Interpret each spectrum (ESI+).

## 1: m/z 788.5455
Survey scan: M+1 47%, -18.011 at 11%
[60.0808|449(C3H10N+)  86.0963|2064(C5H12N+)  124.9995|1189(C2H6O4P+)  184.0728|10000(C5H15NO4P+)  788.5441|2803(C42H79NO10P+ (precursor))]
Result: Likely the lipid PS 36:2 (C42H78NO10P, [M+H]+). (p = 0.85). It comes off at 7.2 min. Energy setting: 32.

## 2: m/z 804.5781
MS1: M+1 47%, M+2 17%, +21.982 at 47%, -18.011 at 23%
[60.0808|455(C3H10N+)  86.0963|2056(C5H12N+)  124.9996|1161(C2H6O4P+)  184.0729|10000(C5H15NO4P+)  185.0766|262  772.5502|436(C42H79NO9P+ loss of CH4O)  786.5665|322  804.5687|1998(C43H83NO10P+ (precursor))]
Result: Best ion formula, uncertain: C43H83NO10P+. (p = 0.63). It comes off at 7.2 min. Energy setting: 32.

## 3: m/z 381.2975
[57.0700|1418(C4H9+)  69.0698|1230(C5H9+)  71.0855|1683(C5H11+)  81.0698|710(C6H9+)  82.9892|1361  85.1011|1423(C6H13+)  95.0854|1161(C7H11+)  109.1009|1154(C8H13+)  123.1166|690  381.2957|10000(C21H42NaO4+ (precursor))]
Result: Best ion formula, uncertain: C21H42NaO4+. The call may need more than this one scan. (p = 0.62) The spectrum may be mixed. It comes off at 7.3 min. Energy setting: 32.

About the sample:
Species: Mus musculus
Mass spectrometer: Thermo Q Exactive HF hybrid Orbitrap
Material: liver
Medium: standard chow diet
Dataset: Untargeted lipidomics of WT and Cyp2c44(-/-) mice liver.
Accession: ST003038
